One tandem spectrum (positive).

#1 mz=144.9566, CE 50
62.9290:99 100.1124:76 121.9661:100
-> Likely inorganic or metal-containing ion. This scan alone may not settle the call. (p = 0.78) The spectrum may be mixed. Retention 12.8 min.

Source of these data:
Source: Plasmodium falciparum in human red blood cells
Mass spectrometer: Thermo Orbitrap Exploris 240
Strain: PfD7-GFP
Time: 12 h
Material: red blood cells
Health: infected
Dose: 41 µM
This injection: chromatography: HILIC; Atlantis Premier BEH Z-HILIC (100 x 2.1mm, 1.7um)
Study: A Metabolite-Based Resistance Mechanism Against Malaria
